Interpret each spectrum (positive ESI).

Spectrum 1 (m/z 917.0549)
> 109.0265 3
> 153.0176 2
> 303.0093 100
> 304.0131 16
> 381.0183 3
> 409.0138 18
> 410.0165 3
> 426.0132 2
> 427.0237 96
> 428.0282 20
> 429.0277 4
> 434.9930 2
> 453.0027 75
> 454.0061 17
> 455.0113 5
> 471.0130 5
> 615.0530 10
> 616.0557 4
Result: Best ion formula, uncertain: C41H25O25+. This ion alone may not settle the call. Confidence 0.59. Elutes at 190 s.

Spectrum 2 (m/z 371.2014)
> 85.0279 13 C4H5O2+
> 97.0266 7 C5H5O2+
> 107.0838 7 C8H11+
> 109.0624 6 C7H9O+
> 121.1009 9 C9H13+
> 127.0374 12 C6H7O3+
> 133.0981 10
> 135.0775 8
> 135.1143 7 C10H15+
> 137.0938 34 C9H13O+
> 145.0469 14
> 149.0926 12
> 149.1302 17 C11H17+
> 151.1093 52 C10H15O+
> 152.1150 6
> 165.1249 98 C11H17O+
> 166.1298 10
> 173.1306 6 C13H17+ loss of C6H14O7
> 191.1402 20 C13H19O+ loss of C6H12O6
> 193.1565 8 C13H21O+ loss of C6H10O6
> 209.1511 100 C13H21O2+ loss of C6H10O5
> 210.1539 12
Result: Ion C19H31O7+, likely [M+H]+ of C19H30O7; structure open. Confidence 0.89. Elutes at 236 s.

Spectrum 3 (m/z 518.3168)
> 86.0958 6 C5H12N+
> 104.1055 37 C5H14NO+
> 146.9797 15 C2H5NaO4P+
> 180.9573 3
> 184.0716 9
> 198.9702 3
> 212.0505 3
> 216.9761 3
> 240.0968 4
> 313.2698 17 C19H37O3+
> 314.2744 7
> 334.9532 3
> 449.1961 4
> 459.2444 100 C21H41NaO7P+ loss of C3H9N
> 460.2453 23
> 461.2500 5
> 478.3279 7
> 479.3287 5
> 485.7714 3
> 515.2980 4
> 515.8055 5
> 518.3174 14
Result: Tentatively the lipid LPC 16:0 (C24H50NO7P, [M+Na]+). This scan alone may not settle the call. Confidence 0.55. Elutes at 422 s.

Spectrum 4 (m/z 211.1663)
> 67.0539 11 C5H7+ loss of C8H16O2
> 79.0541 10 C6H7+ loss of C7H16O2
> 81.0686 12 C6H9+ loss of C7H14O2
> 93.0679 15 C7H9+ loss of C6H14O2
> 95.0842 27 C7H11+ loss of C6H12O2
> 105.0694 9 C8H9+ loss of C5H14O2
> 107.0832 30 C8H11+ loss of C5H12O2
> 109.0629 24 C7H9O+ loss of C6H14O
> 109.0998 100 C8H13+ loss of C5H10O2
> 110.1019 9
> 119.0832 14
> 121.0989 15 C9H13+ loss of C4H10O2
> 122.0686 6
> 123.0792 34 C8H11O+ loss of C5H12O
> 123.1154 9 C9H15+ loss of C4H8O2
> 133.1004 22 C10H13+ loss of C3H10O2
> 135.1141 35
> 136.1189 6
> 137.0948 22 C9H13O+ loss of C4H10O
> 151.1107 36 C10H15O+ loss of C3H8O
> 151.1480 11 C11H19+ loss of C2H4O2
> 153.1249 7 C10H17O+ loss of C3H6O
Result: Ion C13H23O2+, likely [M+H]+ of C13H22O2; structure open. Confidence 0.80. Elutes at 246 s.

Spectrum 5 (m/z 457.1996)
> 107.0840 11 C8H11+
> 109.0986 43
> 119.0830 11
> 121.0987 12 C9H13+
> 123.0795 12 C8H11O+
> 127.0372 8 C6H7O3+
> 133.0994 23 C10H13+
> 135.1149 97 C10H15+
> 136.1177 10
> 137.0934 33
> 139.1124 7 C9H15O+
> 149.1299 14 C11H17+
> 151.1100 26 C10H15O+
> 151.1456 26 C11H19+
> 153.1249 10 C10H17O+
> 175.1449 45
> 191.1395 14
> 193.1559 100 C13H21O+
> 194.1603 10
> 209.1514 9 C13H21O2+
> 211.1658 76 C13H23O2+
> 212.1671 9
Result: The ion is C22H33O10+. This scan alone may not settle the call. Confidence 0.91. Elutes at 257 s.

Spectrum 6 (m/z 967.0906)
> 259.0206 4 C13H7O6+
> 261.0335 15
> 277.0303 94
> 278.0352 11
> 303.0102 34
> 304.0133 4
> 321.0183 4
> 345.0175 10
> 427.0244 46
> 428.0258 8
> 429.0378 5
> 453.0024 100
> 454.0062 23
> 459.0496 17
> 460.0533 4
> 465.0588 5
> 471.0139 14
> 485.0291 58
> 486.0324 14
> 615.0520 6
> 629.0695 4
> 647.0781 4
Result: Ion C42H31O27+, likely [M+H]+ of C42H30O27; structure open. Confidence 0.70. Elutes at 177 s.

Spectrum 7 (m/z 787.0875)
> 153.0167 19 C7H5O4+
> 154.0204 2
> 237.0365 2
> 277.0304 100
> 278.0347 14
> 279.0357 3
> 303.0083 8
> 321.0179 3
Result: Ion C34H27O22+, likely [M+H]+ of C34H26O22; structure open. Likely class: Tannins. Confidence 0.96. Elutes at 191 s.
Candidates for C34H26O22 [M+H]+, with the chance of each: Tellimagrandin I, O=C(OC1C(O)OC2COC(=O)c3cc(O)c(O)c(O)c3-c3c(cc(O)c(O)c3O)C(=O)OC2C1OC(=O)c1cc(O)c(O)c(O)c1)c1cc(O)c(O)c(O)c1, p=11%; O=C(OCC1OC(OC(=O)c2cc(O)c(O)c(O)c2)C(O)C2OC(=O)c3cc(O)c(O)c(O)c3-c3c(cc(O)c(O)c3O)C(=O)OC12)c1cc(O)c(O)c(O)c1, p=4%; something else, p=85%

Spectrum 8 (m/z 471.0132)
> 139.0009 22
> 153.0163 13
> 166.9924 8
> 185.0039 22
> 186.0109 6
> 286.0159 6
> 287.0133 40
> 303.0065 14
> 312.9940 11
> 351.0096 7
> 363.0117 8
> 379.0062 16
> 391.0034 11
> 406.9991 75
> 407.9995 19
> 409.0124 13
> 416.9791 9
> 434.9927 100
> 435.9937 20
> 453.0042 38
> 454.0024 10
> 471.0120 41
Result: Ion C21H11O13+, likely [M+H]+ of C21H10O13; structure open. Confidence 0.94. Elutes at 198 s.
Candidates for C21H10O13 [M+H]+, with the chance of each: Valoneic acid dilactone, O=C(O)c1cc(O)c(O)c(O)c1Oc1cc2c(=O)oc3c(O)c(O)cc4c(=O)oc(c1O)c2c34, p=18%; something else, p=82%

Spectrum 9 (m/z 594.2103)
> 107.0471 4 C7H7O+
> 109.0998 3
> 133.0988 4 C10H13+
> 137.0939 34 C9H13O+
> 138.0965 3
> 143.0827 5
> 146.0584 29 C9H8NO+
> 147.0785 11 C10H11O+
> 161.0939 75 C11H13O+
> 162.0972 9
> 163.1086 3
> 165.0888 100 C10H13O2+
> 166.0923 13
> 179.1038 11 C11H15O2+
> 189.0888 29 C12H13O2+
> 190.0474 5 C10H8NO3+
> 190.0926 4
> 207.0987 43 C12H15O3+
> 208.1021 7
> 225.1091 6 C12H17O4+
> 369.1501 12
> 387.1603 12
Result: Likely CC(=CC=CCC(C)C(O)CC(=O)O)C(=O)OCC1OC(OC2(C(=O)O)CC(=O)Nc3ccccc32)C(O)C(O)C1O or a close isomer (C28H35NO13, [M+H]+). Confidence 0.74. Elutes at 242 s.
Candidates for C28H35NO13 [M+H]+, with the chance of each: CC(=CC=CCC(C)C(O)CC(=O)O)C(=O)OCC1OC(OC2(C(=O)O)CC(=O)Nc3ccccc32)C(O)C(O)C1O, p=74%; something else, p=26%

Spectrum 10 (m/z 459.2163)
> 95.0840 8 C7H11+
> 107.0839 7 C8H11+
> 109.0995 56 C8H13+
> 119.0837 14 C9H11+
> 121.0994 8 C9H13+
> 123.0783 10 C8H11O+
> 127.0368 8 C6H7O3+
> 133.0991 16 C10H13+
> 135.1147 100 C10H15+
> 136.1184 10
> 137.0940 23 C9H13O+
> 149.1304 11 C11H17+
> 151.1098 13 C10H15O+
> 151.1459 23 C11H19+
> 153.1247 8
> 165.1620 8 C12H21+
> 175.1455 51 C13H19+
> 176.1490 8
> 193.1563 87 C13H21O+
> 194.1589 15
> 211.1664 63 C13H23O2+
> 212.1694 10
Result: [M+H]+ of C22H34O10; a weak lead is CC1=CC(=O)CC(C)(C)C1CCC(C)OC1OC(COC(=O)CC(=O)O)C(O)C(O)C1O or something close to it. Likely class: Fatty Acyls. Confidence 0.69. Elutes at 258 s.
Candidates for C22H34O10 [M+H]+, with the chance of each: CC1=CC(=O)CC(C)(C)C1CCC(C)OC1OC(COC(=O)CC(=O)O)C(O)C(O)C1O, p=69%; something else, p=31%

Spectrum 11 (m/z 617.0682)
> 109.0296 2
> 153.0162 100 C7H5O4+
> 154.0198 8
> 259.0209 3
> 276.0207 3
> 277.0304 53
> 278.0325 7
> 303.0096 23
> 304.0135 4
> 331.9497 2
> 351.9523 3
> 393.9649 10
> 413.9687 6
> 415.9634 6
> 434.9968 2
> 447.0586 3
> 455.9814 7
> 457.9746 2
> 475.9908 8
> 477.9817 11
> 539.9969 29
> 558.0132 15
Result: [M+H-H2O]+ of C27H22O18; a weak lead is Corilagin, O=C(OC1OC2COC(=O)c3cc(O)c(O)c(O)c3-c3c(cc(O)c(O)c3O)C(=O)OC(C2O)C1O)c1cc(O)c(O)c(O)c1 or something close to it. This scan alone may not settle the call. Confidence 0.67. Elutes at 205 s.
Candidates for C27H22O18 [M+H-H2O]+, with the chance of each: Corilagin, O=C(OC1OC2COC(=O)c3cc(O)c(O)c(O)c3-c3c(cc(O)c(O)c3O)C(=O)OC(C2O)C1O)c1cc(O)c(O)c(O)c1, p=25%; something else, p=75%

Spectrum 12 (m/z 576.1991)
> 105.0706 2
> 119.0844 12 C9H11+
> 120.0881 2
> 133.0993 25 C10H13+
> 134.1019 4
> 143.0834 3
> 146.0578 27 C9H8NO+
> 147.0774 20
> 148.0809 3
> 161.0936 48 C11H13O+
> 162.0970 6
> 179.1041 13 C11H15O2+
> 189.0886 13 C12H13O2+
> 190.0453 5
> 207.0986 100 C12H15O3+
> 208.1015 13
> 209.1044 3
> 225.1115 2
> 351.1396 13
> 352.1441 3
> 369.1495 9
Result: Best ion formula, uncertain: C28H34NO12+. Confidence 0.87. Elutes at 271 s.
Candidates for C28H35NO13 [M+H-H2O]+, with the chance of each: CC(=CC=CCC(C)C(O)CC(=O)O)C(=O)OCC1OC(OC2(C(=O)O)CC(=O)Nc3ccccc32)C(O)C(O)C1O, p=30%; something else, p=70%

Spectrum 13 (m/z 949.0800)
> 259.0201 10 C13H7O6+
> 260.0255 4
> 261.0355 5 C13H9O6+
> 277.0300 39
> 278.0341 5
> 303.0093 77
> 304.0127 11
> 345.0200 4
> 409.0153 12
> 427.0243 91
> 428.0269 16
> 429.0323 5
> 434.9940 4
> 453.0031 100
> 454.0049 24
> 455.0089 6
> 459.0526 21
> 460.0518 7
> 471.0130 18
> 485.0265 21
> 486.0317 8
> 615.0526 6
Result: Best ion formula, uncertain: C42H29O26+. Confidence 0.51. Elutes at 202 s.

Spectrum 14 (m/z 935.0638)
> 153.0163 31 C7H5O4+
> 255.0460 9 C11H11O7+
> 277.0305 60 C13H9O7+
> 278.0339 7
> 303.0089 43
> 304.0105 6
> 305.0224 3
> 345.0201 100
> 346.0220 14
> 369.0171 4
> 409.0135 4
> 411.0270 8
> 427.0233 38
> 428.0268 11
> 429.0322 5
> 445.0372 8
> 447.0492 4
> 453.0032 47
> 454.0092 11
> 471.0139 16
> 472.0195 3
> 615.0529 7
Result: Ion C41H27O26+, likely [M+H]+ of C41H26O26; structure open. Likely class: Tannins. Confidence 0.76. Elutes at 180 s.

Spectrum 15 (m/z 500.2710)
> 120.9649 4
> 195.0002 14
> 337.2070 6
> 337.2715 25
> 338.2746 6
> 377.2604 6
> 439.2188 13 C21H37NaO6P+ loss of C2H7NO
> 440.2187 3
> 455.1821 6
> 457.2265 100 C21H39NaO7P+ loss of C2H5N
> 458.2339 21
> 459.2315 6
> 473.1927 27
> 474.1987 11
> 500.2698 11 C23H44NNaO7P+ (precursor)
Result: Ion C23H44NNaO7P+, likely [M+Na]+ of C23H44NO7P; structure open. Likely class: Glycerophospholipids. This scan alone may not settle the call. Confidence 0.90. Elutes at 407 s.

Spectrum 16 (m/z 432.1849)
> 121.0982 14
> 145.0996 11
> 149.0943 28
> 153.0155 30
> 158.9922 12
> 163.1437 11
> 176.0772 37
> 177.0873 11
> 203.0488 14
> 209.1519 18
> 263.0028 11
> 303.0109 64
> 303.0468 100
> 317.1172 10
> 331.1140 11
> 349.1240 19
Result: The ion is C19H30NO10+. This scan alone may not settle the call. Some main peaks are unassigned, so the spectrum may be mixed. Elutes at 235 s.

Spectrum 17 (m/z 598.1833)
> 146.0563 3 C7H9NNaO+
> 207.1066 4
> 214.0427 3
> 230.0399 32 C10H9NNaO4+
> 231.0431 4
> 323.0738 5
> 391.1309 11
> 407.1253 3
> 409.1415 30
> 410.1415 8
> 494.0976 3
> 598.1820 100 C28H33NNaO12+ (precursor)
Result: Best ion formula, uncertain: C28H33NNaO12+. This ion alone may not settle the call. Confidence 0.84. Elutes at 272 s.

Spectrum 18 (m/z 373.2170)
> 95.0841 9 C7H11+
> 107.0836 11 C8H11+
> 109.0634 7 C7H9O+
> 109.0994 62 C8H13+
> 119.0835 16 C9H11+
> 121.0988 9 C9H13+
> 123.0785 14 C8H11O+
> 123.1153 8 C9H15+
> 133.0989 24 C10H13+
> 135.1145 100 C10H15+
> 136.1175 11
> 137.0937 36 C9H13O+
> 149.1306 13 C11H17+
> 151.1096 14 C10H15O+
> 151.1460 29 C11H19+
> 153.1263 10 C10H17O+
> 165.1620 8 C12H21+
> 175.1457 49 C13H19+ loss of C6H14O7
> 193.1559 80 C13H21O+ loss of C6H12O6
> 194.1589 11
> 211.1665 53 C13H23O2+ loss of C6H10O5
> 212.1703 6
Result: Ion C19H33O7+, likely [M+H]+ of C19H32O7; structure open. Likely class: Fatty Acyls. Confidence 0.98. Elutes at 244 s.
Candidates for C19H32O7 [M+H]+, with the chance of each: CC1=CC(=O)CC(C)(C)C1CCC(C)OC1OC(CO)C(O)C(O)C1O, p=12%; something else, p=88%

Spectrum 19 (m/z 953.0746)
> 127.0396 4 C6H7O3+
> 153.0166 12 C7H5O4+
> 259.0210 4 C13H7O6+
> 277.0305 100 C13H9O7+
> 278.0342 15
> 303.0093 31
> 304.0107 5
> 315.0093 4
> 321.0219 7 C14H9O9+
> 345.0177 7
> 387.0280 4
> 409.0130 4
> 427.0239 44
> 428.0265 12
> 429.0415 5
> 447.0516 4
> 453.0014 30
> 454.0070 6
> 471.0116 17
> 472.0175 6
> 615.0535 7
> 953.0768 5 C41H29O27+ (precursor)
Result: [M+H]+ of C41H28O27; a weak lead is O=C(O)c1cc(O)c(O)c(O)c1Oc1c(O)cc2c(c1O)-c1c(cc(O)c(O)c1O)C(=O)OC1C(COC2=O)OC(O)C2OC(=O)c3cc(O)c(O)c(O)c3-c3c(cc(O)c(O)c3O)C(=O)OC21 or something close to it. Confidence 0.51. Elutes at 232 s.

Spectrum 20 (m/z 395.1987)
> 109.1012 2 C8H13+
> 123.0815 1 C8H11O+
> 131.0476 3
> 135.1136 2
> 137.0573 14
> 138.0605 3
> 151.1494 1
> 158.9926 1 C5H3O6+
> 163.0706 2 C8H12NaO2+
> 175.0764 1 C11H11O2+
> 193.1543 2 C11H22NaO+
> 201.0025 1
> 215.0987 1
> 233.1485 1 C13H22NaO2+ loss of C6H10O5
> 237.0242 2
> 285.1345 2 C14H21O6+ loss of C5H11NaO
> 286.1352 1
> 309.1362 1
> 311.6647 2
> 327.1413 1
> 393.1860 1
> 395.1983 100 C19H32NaO7+ (precursor)
Result: Ion C19H32NaO7+, likely [M+Na]+ of C19H32O7; structure open. This ion alone may not settle the call. Confidence 0.74. Elutes at 246 s.

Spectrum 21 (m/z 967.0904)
> 127.0371 3
> 145.0467 2
> 277.0305 100 C13H9O7+
> 278.0345 15
> 279.0375 2
> 303.0096 57
> 304.0131 9
> 321.0195 5
> 409.0143 2
> 427.0239 17
> 428.0262 4
> 434.9935 5
> 453.0032 59
> 454.0057 15
> 455.0096 2
> 459.0481 4
> 465.0589 6
> 471.0136 39
> 472.0157 9
> 485.0277 17
> 486.0322 5
> 615.0526 3
Result: Ion C42H31O27+, likely [M+H]+ of C42H30O27; structure open. Likely class: Tannins. Confidence 0.71. Elutes at 219 s.

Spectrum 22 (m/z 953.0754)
> 277.0303 100
> 278.0338 15
> 279.0349 2
> 303.0098 41
> 304.0124 6
> 321.0208 4 C14H9O9+
> 345.0202 3
> 387.0258 3
> 409.0154 3
> 427.0242 39
> 428.0284 9
> 429.0379 4
> 434.9908 3
> 447.0500 3
> 453.0033 55
> 454.0061 14
> 465.0627 4
> 471.0129 25
> 472.0162 7
> 483.0714 3
> 615.0553 5
> 935.0583 3
Result: [M+H]+ of C41H28O27; a weak lead is O=C(O)c1cc(O)c(O)c(O)c1Oc1cc2c(c(O)c1O)-c1c(cc(O)c(O)c1O)C(=O)OCC1OC(O)C3OC(=O)c4cc(O)c(O)c(O)c4-c4c(cc(O)c(O)c4O)C(=O)OC3C1OC2=O or something close to it. Likely class: Tannins. Confidence 0.52. Elutes at 192 s.

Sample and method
Source given for the study: food metagenome
Instrument: maXis
Study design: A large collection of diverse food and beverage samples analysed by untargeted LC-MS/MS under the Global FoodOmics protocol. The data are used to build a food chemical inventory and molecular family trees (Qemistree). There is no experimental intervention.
Material: walnut
Dataset: GFOP - subsets - Qemistree
